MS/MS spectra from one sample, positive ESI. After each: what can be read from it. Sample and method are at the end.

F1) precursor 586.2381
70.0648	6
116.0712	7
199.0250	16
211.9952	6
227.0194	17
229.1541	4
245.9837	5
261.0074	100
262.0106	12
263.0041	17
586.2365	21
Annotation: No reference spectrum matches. Formula: undetermined. Small ions: 116.0712 C5H10NO2+, 70.0648 C4H8N+. Eluted at 8.2 min.

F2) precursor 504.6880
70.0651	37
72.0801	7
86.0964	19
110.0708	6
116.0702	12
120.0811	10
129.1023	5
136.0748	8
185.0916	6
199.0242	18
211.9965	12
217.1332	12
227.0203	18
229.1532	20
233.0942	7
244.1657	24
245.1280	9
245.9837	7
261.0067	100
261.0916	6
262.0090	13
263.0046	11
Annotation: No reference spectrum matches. Formula: undetermined. Small ions: 129.1023 C6H13N2O+, 120.0811 C8H10N+, 116.0702 C5H10NO2+, 110.0708 C5H8N3+, 86.0964 C5H12N+, 72.0801 C4H10N+, 70.0651 C4H8N+. Commonly read as 86.0964 (leucine or isoleucine immonium), 70.0651 (proline immonium), though other structures fit. Eluted at 6.7 min.

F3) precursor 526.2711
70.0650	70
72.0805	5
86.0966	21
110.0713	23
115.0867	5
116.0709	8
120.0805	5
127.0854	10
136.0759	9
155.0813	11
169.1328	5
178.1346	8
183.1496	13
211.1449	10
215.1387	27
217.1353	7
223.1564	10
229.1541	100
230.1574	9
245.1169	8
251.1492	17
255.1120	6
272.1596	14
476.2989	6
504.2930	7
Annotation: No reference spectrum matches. Tentative formulas, best first: C20H40N5O11+, score 0.12. Small ions: 136.0759 C8H10NO+, 116.0709 C5H10NO2+, 115.0867 C5H11N2O+, 110.0713 C5H8N3+, 86.0966 C5H12N+, 70.0650 C4H8N+. Commonly read as 110.0713 (histidine immonium), 86.0966 (leucine or isoleucine immonium), 70.0650 (proline immonium), though other structures fit. Eluted at 6.9 min.

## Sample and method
Organism: Burkholderia
MS platform: impact
Time: 24 h
Strain: Burkholderia cenocepacia J2315
Medium: LB
Extract: solid-phase extraction
Data set: Burkholderia trimethoprim LB
Repository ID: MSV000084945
